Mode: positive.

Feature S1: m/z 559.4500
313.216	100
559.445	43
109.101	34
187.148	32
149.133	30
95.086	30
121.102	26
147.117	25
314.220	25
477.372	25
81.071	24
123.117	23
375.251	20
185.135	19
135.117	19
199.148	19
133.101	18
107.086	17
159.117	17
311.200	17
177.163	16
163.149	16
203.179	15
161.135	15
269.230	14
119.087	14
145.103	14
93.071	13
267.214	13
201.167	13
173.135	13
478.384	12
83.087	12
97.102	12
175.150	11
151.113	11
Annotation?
Fragments with one fitting formula: 163.149 C12H19+, 159.117 C12H15+, 149.133 C11H17+, 147.117 C11H15+, 135.117 C10H15+, 123.117 C9H15+, 109.101 C8H13+, 107.086 C8H11+, 97.102 C7H13+, 95.086 C7H11+, 81.071 C6H9+. Tentative formulas, best first: C39H59O2+ (score 0.41, explains 86%); C34H59N2O4+ (score 0.16, explains 92%). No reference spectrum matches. It comes off at 370 s.

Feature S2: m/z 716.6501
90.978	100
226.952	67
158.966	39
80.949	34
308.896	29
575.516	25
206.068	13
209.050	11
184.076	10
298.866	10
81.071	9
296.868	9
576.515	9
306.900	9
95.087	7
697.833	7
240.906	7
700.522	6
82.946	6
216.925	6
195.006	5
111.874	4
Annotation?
Fragments with one fitting formula: 95.087 C7H11+, 81.071 C6H9+. No formula scored well. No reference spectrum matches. It comes off at 463 s.

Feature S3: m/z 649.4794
649.482	100	C40H66NaO5+ (precursor)
468.357	14
204.115	9	C13H16O2+•
200.239	6
469.368	5
107.968	2
563.400	2
493.370	2	C33H49O3+
189.055	2	C11H9O3+
143.187	1
Annotation?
Ion formula probably C40H66NaO5+. Estimated probability 0.66. It comes off at 418 s.

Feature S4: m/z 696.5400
262.253	100	C18H32N+
516.477	21	C34H62NO2+
263.256	20
81.070	12	C6H9+
95.087	11
209.051	11
119.087	10
518.502	9
107.087	9
250.257	9
121.103	8
135.119	8
696.547	7	C40H74NO8+ (precursor)
147.119	7
517.490	7
245.230	7
93.071	6
133.103	6
109.103	6
97.103	6
105.071	5
262.228	5
171.016	5
173.134	3
149.134	3
161.134	3
83.087	3
Which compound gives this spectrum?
Ion formula probably C40H74NO8+. This ion alone may not settle the call. Estimated probability 0.73. It comes off at 378 s.

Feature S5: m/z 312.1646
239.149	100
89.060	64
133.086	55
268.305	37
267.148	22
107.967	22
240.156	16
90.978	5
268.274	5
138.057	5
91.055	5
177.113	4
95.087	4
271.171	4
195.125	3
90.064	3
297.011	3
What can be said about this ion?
Fragments with one fitting formula: 89.060 C4H9O2+. Commonly read as 89.060 (polyethylene glycol unit), though other structures fit. Tentative formulas, best first: C12H26NO8+ (score 0.34, explains 48%). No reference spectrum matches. It comes off at 410 s.

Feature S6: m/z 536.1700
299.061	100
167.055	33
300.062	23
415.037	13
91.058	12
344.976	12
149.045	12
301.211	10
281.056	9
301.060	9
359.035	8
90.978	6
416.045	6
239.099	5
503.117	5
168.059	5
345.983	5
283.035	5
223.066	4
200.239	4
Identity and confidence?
Likely siloxane background ion. Estimated probability 0.95. It comes off at 409 s.

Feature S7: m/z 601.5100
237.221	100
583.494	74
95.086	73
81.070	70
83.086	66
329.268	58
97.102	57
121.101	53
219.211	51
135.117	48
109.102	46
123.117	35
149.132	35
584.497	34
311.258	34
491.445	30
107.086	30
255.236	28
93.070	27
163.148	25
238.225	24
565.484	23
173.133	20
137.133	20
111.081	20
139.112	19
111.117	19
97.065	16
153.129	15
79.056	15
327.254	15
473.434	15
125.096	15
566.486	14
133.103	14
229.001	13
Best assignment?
Fragments with one fitting formula: 173.133 C13H17+, 163.148 C12H19+, 149.132 C11H17+, 137.133 C10H17+, 135.117 C10H15+, 123.117 C9H15+, 111.117 C8H15+, 109.102 C8H13+, 107.086 C8H11+, 97.102 C7H13+, 95.086 C7H11+, 93.070 C7H9+, 83.086 C6H11+, 81.070 C6H9+, 79.056 C6H7+. No formula scored well. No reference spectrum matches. It comes off at 368 s.

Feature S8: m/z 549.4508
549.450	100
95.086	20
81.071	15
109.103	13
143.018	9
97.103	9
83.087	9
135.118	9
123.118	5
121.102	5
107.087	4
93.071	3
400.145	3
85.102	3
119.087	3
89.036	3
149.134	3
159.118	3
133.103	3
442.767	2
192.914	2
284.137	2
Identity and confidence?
Ion formula probably C34H61O5+. This ion alone may not settle the call. It comes off at 380 s.

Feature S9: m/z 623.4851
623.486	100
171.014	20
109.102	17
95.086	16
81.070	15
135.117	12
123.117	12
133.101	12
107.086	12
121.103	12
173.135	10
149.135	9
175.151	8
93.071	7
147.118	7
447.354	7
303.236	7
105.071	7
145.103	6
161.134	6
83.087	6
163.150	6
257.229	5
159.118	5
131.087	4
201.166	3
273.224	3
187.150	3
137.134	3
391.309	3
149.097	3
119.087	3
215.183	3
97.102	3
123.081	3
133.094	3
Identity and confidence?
Fragments with one fitting formula: 159.118 C12H15+, 149.097 C10H13O+, 137.134 C10H17+, 135.117 C10H15+, 131.087 C10H11+, 123.117 C9H15+, 123.081 C8H11O+, 119.087 C9H11+, 109.102 C8H13+, 107.086 C8H11+, 97.102 C7H13+, 95.086 C7H11+, 93.071 C7H9+, 83.087 C6H11+, 81.070 C6H9+. No formula scored well. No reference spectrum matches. It comes off at 369 s.

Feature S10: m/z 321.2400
149.133	100	C11H17+
275.237	87
81.070	77	C6H9+
123.117	67	C9H15+
257.226	62
109.102	50	C8H13+
95.086	48	C7H11+
89.060	47
151.099	46
193.125	43
161.132	39	C12H17+
135.117	36	C10H15+
98.984	35
107.086	35	C8H11+
121.102	33
147.117	32	C11H15+
93.070	31	C7H9+
321.242	30	C18H34NaO3+ (precursor)
303.236	27
285.227	26
163.150	23
276.244	23
175.150	22
258.234	18
150.138	18
119.087	18
207.141	17
97.103	17
177.166	17
85.102	16	C6H13+
277.239	11
201.166	10
159.118	9	C12H15+
173.134	9
83.087	9	C6H11+
167.108	8
What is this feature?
Ion formula probably C18H34NaO3+. Estimated probability 0.66. It comes off at 376 s.

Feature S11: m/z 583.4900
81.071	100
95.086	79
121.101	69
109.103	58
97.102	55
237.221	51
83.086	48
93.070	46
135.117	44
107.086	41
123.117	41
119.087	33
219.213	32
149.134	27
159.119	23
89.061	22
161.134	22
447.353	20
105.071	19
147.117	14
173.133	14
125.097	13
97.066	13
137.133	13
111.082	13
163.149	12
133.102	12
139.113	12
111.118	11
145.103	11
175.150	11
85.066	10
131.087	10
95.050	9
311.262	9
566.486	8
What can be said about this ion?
Fragments with one fitting formula: 173.133 C13H17+, 163.149 C12H19+, 147.117 C11H15+, 137.133 C10H17+, 135.117 C10H15+, 131.087 C10H11+, 125.097 C8H13O+, 123.117 C9H15+, 111.118 C8H15+, 111.082 C7H11O+, 107.086 C8H11+, 105.071 C8H9+, 97.102 C7H13+, 97.066 C6H9O+, 95.086 C7H11+, 95.050 C6H7O+, 93.070 C7H9+, 89.061 C4H9O2+, 85.066 C5H9O+, 83.086 C6H11+, 81.071 C6H9+. Commonly read as 89.061 (polyethylene glycol unit), though other structures fit. No formula scored well. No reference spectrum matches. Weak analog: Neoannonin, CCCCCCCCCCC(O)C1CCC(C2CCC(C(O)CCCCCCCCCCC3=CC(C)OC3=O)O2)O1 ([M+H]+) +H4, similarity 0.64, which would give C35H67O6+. It comes off at 369 s.

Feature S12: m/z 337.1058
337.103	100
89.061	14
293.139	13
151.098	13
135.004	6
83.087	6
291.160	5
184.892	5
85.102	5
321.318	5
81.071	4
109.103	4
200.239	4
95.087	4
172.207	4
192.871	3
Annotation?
Fragments with one fitting formula: 95.087 C7H11+, 85.102 C6H13+, 83.087 C6H11+, 81.071 C6H9+. No formula scored well. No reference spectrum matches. It comes off at 429 s.

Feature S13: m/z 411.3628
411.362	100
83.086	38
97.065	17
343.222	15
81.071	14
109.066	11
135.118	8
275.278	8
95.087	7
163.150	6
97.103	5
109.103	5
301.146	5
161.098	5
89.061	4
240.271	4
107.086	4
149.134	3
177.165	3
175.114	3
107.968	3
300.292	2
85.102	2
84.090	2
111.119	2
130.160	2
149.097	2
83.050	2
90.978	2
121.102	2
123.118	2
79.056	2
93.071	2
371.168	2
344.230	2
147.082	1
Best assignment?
The ion is C29H47O+. A better scan would help confirm this. It comes off at 434 s.

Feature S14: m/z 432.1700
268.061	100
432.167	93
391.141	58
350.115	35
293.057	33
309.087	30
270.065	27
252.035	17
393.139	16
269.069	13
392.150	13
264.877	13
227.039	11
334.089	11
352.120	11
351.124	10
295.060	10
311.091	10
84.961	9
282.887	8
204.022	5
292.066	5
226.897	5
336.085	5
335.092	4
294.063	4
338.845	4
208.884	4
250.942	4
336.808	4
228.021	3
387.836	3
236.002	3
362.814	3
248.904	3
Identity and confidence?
No formula scored well. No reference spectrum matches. It comes off at 467 s.

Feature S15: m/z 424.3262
89.060	100	C4H9O2+
133.086	47
379.306	38	C20H43O6+ (CH3NO lost)
239.153	37
85.102	27	C6H13+
177.114	16	C11H15NO+•
229.218	13
380.314	8
365.197	6
151.097	5	C6H15O4+
90.064	4
130.160	4
95.086	4
297.027	4
81.071	4
79.901	4
98.965	4
109.075	4
141.165	4
83.087	4
What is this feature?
Ion formula probably C21H46NO7+. Estimated probability 0.58. It comes off at 416 s.
Ranked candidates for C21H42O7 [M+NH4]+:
- CCCCCCCCCCOCCOCCOCCOCCOCCOC=O (in silico) 0.13
- something else 0.87

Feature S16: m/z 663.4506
495.266	100	C30H40O4P+
439.204	68	C26H32O4P+
551.328	40	C34H48O4P+
383.140	36	C22H24O4P+
496.268	30
552.331	27
327.078	23	C18H16O4P+
607.391	23	C38H56O4P+ (C4H8 lost)
440.208	17
95.087	17
81.071	16
109.102	15	C8H13+
173.013	14
107.087	13
171.016	13
133.103	13
608.407	12
121.103	11
93.071	10
135.118	10	C10H15+
123.118	5	C9H15+
105.071	5
384.149	5
119.087	5
159.119	5
147.119	5
172.016	5
149.134	5	C11H17+
645.596	4
145.102	4	C11H13+
171.118	4	C13H15+
165.093	4
175.114	4
646.601	4
83.087	3
447.352	3
What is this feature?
[M+H]+ of C42H63O4P, probably Tris(2,4-di-tert-butylphenyl)phosphate, CC(C)(C)c1ccc(OP(=O)(Oc2ccc(C(C)(C)C)cc2C(C)(C)C)Oc2ccc(C(C)(C)C)cc2C(C)(C)C)c(C(C)(C)C)c1. Class: Organic phosphoric acids and derivatives. A better scan would help confirm this. Estimated probability 0.72. It comes off at 372 s.
Ranked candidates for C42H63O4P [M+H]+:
- Tris(2,4-di-tert-butylphenyl)phosphate, CC(C)(C)c1ccc(OP(=O)(Oc2ccc(C(C)(C)C)cc2C(C)(C)C)Oc2ccc(C(C)(C)C)cc2C(C)(C)C)c(C(C)(C)C)c1 0.72
- something else 0.28

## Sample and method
Source given for the study: Homo sapiens
Instrument: Q Exactive
Preparation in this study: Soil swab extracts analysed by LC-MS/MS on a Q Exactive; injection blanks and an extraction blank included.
This injection: treatment: corpse decomposition; time: 0 days since placement; health: pre rupture; material: soil beneath corpse left hip; setting: pine forest
Title: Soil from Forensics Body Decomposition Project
Keywords: Corpse, Swab, Decomposition
